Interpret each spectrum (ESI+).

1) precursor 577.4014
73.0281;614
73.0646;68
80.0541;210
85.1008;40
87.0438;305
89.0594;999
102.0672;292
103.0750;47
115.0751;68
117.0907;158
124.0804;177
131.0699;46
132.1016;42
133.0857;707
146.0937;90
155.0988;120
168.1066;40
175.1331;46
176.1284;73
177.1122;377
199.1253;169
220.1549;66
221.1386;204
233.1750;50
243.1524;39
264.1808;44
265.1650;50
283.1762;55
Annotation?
Low-mass fragments fit 133.0857 C6H13O3+, 117.0907 C6H13O2+, 115.0751 C6H11O2+, 89.0594 C4H9O2+, 87.0438 C4H7O2+, 73.0646 C4H9O+, 73.0281 C3H5O2+. Often a marker: 133.0857 (polyethylene glycol unit), 89.0594 (polyethylene glycol unit); isomers are possible. It comes off at 10.3 min.

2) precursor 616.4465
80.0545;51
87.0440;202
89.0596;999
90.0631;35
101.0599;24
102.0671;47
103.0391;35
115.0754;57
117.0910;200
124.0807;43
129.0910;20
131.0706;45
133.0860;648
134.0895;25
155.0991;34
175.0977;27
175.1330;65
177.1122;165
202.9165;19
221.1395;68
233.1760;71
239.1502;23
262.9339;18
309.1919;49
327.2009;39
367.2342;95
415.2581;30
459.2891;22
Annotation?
Low-mass fragments fit 133.0860 C6H13O3+, 117.0910 C6H13O2+, 115.0754 C6H11O2+, 89.0596 C4H9O2+, 87.0440 C4H7O2+. Often a marker: 133.0860 (polyethylene glycol unit), 89.0596 (polyethylene glycol unit); isomers are possible. It comes off at 10.3 min.

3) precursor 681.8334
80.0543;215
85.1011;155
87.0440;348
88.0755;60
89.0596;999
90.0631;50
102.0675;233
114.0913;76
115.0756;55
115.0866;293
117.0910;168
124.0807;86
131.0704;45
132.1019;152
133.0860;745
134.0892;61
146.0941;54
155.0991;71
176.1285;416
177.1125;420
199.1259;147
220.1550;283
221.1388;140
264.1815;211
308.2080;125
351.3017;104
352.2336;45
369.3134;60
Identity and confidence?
Low-mass fragments fit 133.0860 C6H13O3+, 132.1019 C6H14NO2+, 117.0910 C6H13O2+, 115.0866 C5H11N2O+, 115.0756 C6H11O2+, 114.0913 C6H12NO+, 89.0596 C4H9O2+, 88.0755 C4H10NO+, 87.0440 C4H7O2+, 85.1011 C6H13+. Often a marker: 133.0860 (polyethylene glycol unit), 89.0596 (polyethylene glycol unit); isomers are possible. It comes off at 10.0 min.

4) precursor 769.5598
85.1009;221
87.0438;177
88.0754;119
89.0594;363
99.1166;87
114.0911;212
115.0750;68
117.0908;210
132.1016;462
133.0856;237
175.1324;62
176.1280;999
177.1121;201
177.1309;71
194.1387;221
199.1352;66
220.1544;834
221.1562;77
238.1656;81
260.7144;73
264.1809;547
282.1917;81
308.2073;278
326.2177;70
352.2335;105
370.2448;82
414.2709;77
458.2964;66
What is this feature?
Low-mass fragments fit 133.0856 C6H13O3+, 132.1016 C6H14NO2+, 117.0908 C6H13O2+, 114.0911 C6H12NO+, 99.1166 C7H15+, 89.0594 C4H9O2+, 88.0754 C4H10NO+, 87.0438 C4H7O2+, 85.1009 C6H13+. Often a marker: 133.0856 (polyethylene glycol unit), 89.0594 (polyethylene glycol unit); isomers are possible. It comes off at 10.2 min.

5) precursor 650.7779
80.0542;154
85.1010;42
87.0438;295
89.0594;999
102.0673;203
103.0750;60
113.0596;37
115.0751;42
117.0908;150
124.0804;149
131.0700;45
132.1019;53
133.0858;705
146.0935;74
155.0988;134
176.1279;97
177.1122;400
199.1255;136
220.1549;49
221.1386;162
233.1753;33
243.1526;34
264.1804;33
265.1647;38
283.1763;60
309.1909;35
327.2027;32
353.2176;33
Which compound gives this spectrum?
Low-mass fragments fit 133.0858 C6H13O3+, 132.1019 C6H14NO2+, 117.0908 C6H13O2+, 103.0750 C5H11O2+, 89.0594 C4H9O2+, 87.0438 C4H7O2+. Often a marker: 133.0858 (polyethylene glycol unit), 89.0594 (polyethylene glycol unit); isomers are possible. It comes off at 10.2 min.

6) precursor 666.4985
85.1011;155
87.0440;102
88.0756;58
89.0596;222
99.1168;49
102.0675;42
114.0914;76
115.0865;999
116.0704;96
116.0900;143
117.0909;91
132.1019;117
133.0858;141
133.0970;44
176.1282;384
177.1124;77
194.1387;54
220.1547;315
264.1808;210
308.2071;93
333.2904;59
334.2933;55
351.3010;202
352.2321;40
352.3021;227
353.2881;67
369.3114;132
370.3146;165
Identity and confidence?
Low-mass fragments fit 133.0858 C6H13O3+, 132.1019 C6H14NO2+, 117.0909 C6H13O2+, 116.0704 C5H10NO2+, 115.0865 C5H11N2O+, 114.0914 C6H12NO+, 89.0596 C4H9O2+, 88.0756 C4H10NO+, 87.0440 C4H7O2+, 85.1011 C6H13+. Often a marker: 89.0596 (polyethylene glycol unit); isomers are possible. It comes off at 10.3 min.

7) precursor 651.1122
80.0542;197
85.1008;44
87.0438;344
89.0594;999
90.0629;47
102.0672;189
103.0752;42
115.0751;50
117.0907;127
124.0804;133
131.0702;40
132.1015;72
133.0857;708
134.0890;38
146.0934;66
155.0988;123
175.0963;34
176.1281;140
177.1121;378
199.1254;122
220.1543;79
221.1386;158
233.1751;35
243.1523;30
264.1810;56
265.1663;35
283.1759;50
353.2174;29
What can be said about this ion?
Low-mass fragments fit 133.0857 C6H13O3+, 117.0907 C6H13O2+, 115.0751 C6H11O2+, 89.0594 C4H9O2+, 87.0438 C4H7O2+. Often a marker: 133.0857 (polyethylene glycol unit), 89.0594 (polyethylene glycol unit); isomers are possible. It comes off at 10.2 min.

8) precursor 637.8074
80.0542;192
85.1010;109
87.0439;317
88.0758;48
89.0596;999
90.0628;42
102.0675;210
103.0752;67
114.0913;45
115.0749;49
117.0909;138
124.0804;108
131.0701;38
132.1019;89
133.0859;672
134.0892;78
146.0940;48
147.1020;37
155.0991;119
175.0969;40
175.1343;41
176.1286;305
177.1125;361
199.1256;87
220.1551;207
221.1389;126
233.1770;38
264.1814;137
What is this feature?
Low-mass fragments fit 133.0859 C6H13O3+, 132.1019 C6H14NO2+, 117.0909 C6H13O2+, 103.0752 C5H11O2+, 89.0596 C4H9O2+, 87.0439 C4H7O2+, 85.1010 C6H13+. Often a marker: 133.0859 (polyethylene glycol unit), 89.0596 (polyethylene glycol unit); isomers are possible. It comes off at 10.1 min.

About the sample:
Organism: Escherichia coli
Mass spectrometer: Orbitrap ID-X
Preparation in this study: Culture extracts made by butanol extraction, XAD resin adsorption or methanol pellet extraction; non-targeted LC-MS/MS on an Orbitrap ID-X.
Method: Orbitrap ID-X LC-MS/MS
Medium: LB
Extract: XAD resin
Title: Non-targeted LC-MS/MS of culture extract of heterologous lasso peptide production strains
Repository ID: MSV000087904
